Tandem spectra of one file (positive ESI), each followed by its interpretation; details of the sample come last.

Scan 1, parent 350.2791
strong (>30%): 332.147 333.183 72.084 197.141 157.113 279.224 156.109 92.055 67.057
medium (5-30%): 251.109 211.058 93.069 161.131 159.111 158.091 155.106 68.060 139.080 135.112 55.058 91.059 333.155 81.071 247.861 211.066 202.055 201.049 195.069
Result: Small ions: 135.112 C5H15N2O2+, 81.071 C6H9+. RT = 20.3 min

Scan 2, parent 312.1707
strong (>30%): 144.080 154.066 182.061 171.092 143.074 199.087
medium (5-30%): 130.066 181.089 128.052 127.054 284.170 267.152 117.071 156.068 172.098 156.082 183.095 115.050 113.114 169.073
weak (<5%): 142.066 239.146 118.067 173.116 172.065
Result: Small ions: 130.066 C9H8N+, 127.054 C10H7+, 115.050 C4H7N2O2+. Commonly read as 130.066 (indole methylene), though other structures fit. RT = 20.2 min

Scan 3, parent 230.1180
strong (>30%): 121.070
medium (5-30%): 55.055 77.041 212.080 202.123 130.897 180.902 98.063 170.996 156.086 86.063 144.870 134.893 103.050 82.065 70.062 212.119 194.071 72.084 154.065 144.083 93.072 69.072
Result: Ion formula probably C14H16NO2+. The call may need more than this one scan. Much of the strong signal is not assigned to this ion. RT = 19.7 min

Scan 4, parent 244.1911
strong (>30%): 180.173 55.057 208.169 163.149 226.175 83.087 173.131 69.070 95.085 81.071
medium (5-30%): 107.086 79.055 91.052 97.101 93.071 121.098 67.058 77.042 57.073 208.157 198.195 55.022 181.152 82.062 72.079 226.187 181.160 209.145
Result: The ion is C13H26NO3+. RT = 19.5 min

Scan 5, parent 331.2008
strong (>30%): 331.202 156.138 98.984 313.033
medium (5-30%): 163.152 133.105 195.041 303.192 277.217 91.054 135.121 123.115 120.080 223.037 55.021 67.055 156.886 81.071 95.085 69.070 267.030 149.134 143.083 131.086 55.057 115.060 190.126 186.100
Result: Small ions: 131.086 C10H11+, 95.085 C7H11+, 81.071 C6H9+, 69.070 C5H9+, 67.055 C5H7+. RT = 19.9 min

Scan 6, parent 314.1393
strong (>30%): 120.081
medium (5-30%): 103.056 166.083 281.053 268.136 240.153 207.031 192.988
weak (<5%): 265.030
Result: Neutral losses: CH2O2 to 268.136. Small ions: 120.081 C8H10N+. Commonly read as 120.081 (phenylalanine immonium), though other structures fit. RT = 20.0 min

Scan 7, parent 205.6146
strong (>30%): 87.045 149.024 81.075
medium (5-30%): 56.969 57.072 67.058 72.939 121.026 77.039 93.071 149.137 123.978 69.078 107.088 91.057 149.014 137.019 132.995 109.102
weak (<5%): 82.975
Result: No confident match or formula. RT = 20.3 min

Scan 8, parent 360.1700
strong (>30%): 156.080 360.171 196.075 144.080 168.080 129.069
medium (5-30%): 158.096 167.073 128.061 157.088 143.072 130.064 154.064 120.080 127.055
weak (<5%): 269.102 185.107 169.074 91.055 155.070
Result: C22H22N3O2+; most likely C22H21N3O2 as [M+H]+. No structure assigned. Likely class: Indoles and derivatives. (p = 0.97). RT = 20.1 min.
Candidates for C22H21N3O2 [M+H]+, with the chance of each: Cc1ccc(N2CC(=O)N3C(Cc4c([nH]c5ccccc45)C3C)C2=O)cc1, p=0.10 | other, p=0.90
Annotated peaks: 91.055 C7H7+ | 120.080 C8H10N+ | 127.055 C10H7+ | 129.069 C10H9+ | 130.064 C9H8N+ | 144.080 C10H10N+ | 154.064 C11H8N+ | 157.088 C11H11N+• | 158.096 C11H12N+ | 167.073 C12H9N+• | 185.107 C12H13N2+ loss of C10H9NO2 | 196.075 C13H10NO+ loss of C9H12N2O | 360.171 C22H22N3O2+ (precursor)

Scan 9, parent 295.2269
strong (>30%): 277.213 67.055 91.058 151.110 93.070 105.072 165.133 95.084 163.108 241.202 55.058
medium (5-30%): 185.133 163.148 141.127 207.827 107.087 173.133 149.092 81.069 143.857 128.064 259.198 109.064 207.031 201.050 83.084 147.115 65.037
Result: The ion is C18H31O3+. Much of the strong signal is not assigned to this ion. RT = 20.4 min

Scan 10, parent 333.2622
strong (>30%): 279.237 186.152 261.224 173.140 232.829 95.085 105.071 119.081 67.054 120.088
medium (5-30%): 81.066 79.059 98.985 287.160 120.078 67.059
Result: Small ions: 119.081 C4H11N2O2+, 105.071 C8H9+, 67.054 C5H7+. RT = 19.9 min

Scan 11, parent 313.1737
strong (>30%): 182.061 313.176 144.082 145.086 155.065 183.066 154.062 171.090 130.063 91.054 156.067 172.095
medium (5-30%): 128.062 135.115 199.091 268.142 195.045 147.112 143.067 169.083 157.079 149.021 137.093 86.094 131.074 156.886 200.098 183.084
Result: The ion is C18H22N3O2+. The selected precursor is its M+1 isotope peak. RT = 20.1 min

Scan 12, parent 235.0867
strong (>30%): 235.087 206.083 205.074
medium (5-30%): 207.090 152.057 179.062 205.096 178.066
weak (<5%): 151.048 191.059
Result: Ion formula probably C15H11N2O+. The call may need more than this one scan. RT = 19.8 min

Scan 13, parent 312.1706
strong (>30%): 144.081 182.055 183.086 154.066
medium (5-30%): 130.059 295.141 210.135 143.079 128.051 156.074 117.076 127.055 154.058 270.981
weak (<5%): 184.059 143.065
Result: The ion is C18H22N3O2+. RT = 19.7 min

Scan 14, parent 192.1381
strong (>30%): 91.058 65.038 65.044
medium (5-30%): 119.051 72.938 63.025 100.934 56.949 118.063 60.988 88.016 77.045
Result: The ion is C12H18NO+. Much of the strong signal is not assigned to this ion. RT = 20.2 min

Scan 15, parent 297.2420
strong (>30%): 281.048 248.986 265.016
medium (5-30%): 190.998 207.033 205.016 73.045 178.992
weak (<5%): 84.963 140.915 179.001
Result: Likely siloxane background ion. (p = 0.95). RT = 19.7 min

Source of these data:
Source given for the study: vinegar
Instrument: Agilent 5977B,  TripleTOF5600
Material: commercial vinegar
Data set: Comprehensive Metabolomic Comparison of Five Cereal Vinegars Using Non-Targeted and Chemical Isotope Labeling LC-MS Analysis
